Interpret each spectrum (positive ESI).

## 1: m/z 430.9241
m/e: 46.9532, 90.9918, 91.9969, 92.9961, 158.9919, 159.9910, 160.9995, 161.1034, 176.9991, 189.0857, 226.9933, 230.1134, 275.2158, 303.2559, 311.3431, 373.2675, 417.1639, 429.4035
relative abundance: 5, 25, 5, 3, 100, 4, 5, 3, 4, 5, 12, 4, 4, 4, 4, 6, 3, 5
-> Likely inorganic or metal-containing ion. A better scan would help confirm this. It comes off at 12.1 min.

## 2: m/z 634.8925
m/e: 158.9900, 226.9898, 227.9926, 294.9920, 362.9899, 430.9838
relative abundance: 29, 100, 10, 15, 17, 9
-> Likely inorganic or metal-containing ion. A better scan would help confirm this. It comes off at 12.4 min.

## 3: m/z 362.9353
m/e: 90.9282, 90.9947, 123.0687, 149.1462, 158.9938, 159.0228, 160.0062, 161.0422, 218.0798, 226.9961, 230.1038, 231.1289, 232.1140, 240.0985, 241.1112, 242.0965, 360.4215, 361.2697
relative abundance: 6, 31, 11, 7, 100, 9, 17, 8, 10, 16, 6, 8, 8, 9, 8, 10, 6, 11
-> Likely inorganic or metal-containing ion. A better scan would help confirm this. It comes off at 12.8 min.

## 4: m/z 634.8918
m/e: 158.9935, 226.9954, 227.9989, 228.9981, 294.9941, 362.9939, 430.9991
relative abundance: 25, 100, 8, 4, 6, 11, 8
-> Likely inorganic or metal-containing ion. A better scan would help confirm this. It comes off at 12.9 min.

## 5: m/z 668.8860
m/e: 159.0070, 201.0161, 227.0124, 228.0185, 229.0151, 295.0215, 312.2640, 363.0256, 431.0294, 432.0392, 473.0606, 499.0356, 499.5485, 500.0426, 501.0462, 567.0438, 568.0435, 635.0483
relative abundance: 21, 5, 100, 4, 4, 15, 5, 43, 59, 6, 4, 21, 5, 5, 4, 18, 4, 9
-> Likely inorganic or metal-containing ion. A better scan would help confirm this. It comes off at 13.2 min.

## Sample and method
Organism listed for the study: Scleractinia
MS platform: maXis
Preparation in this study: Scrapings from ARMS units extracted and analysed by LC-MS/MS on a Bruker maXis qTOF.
Sample metadata: method: maXis qTOF LC-MS; material: ARMS unit scrapings; setting: coral reef with pH gradient, Papua New Guinea
Data set: Papua New Guinea pH gradient ARMS
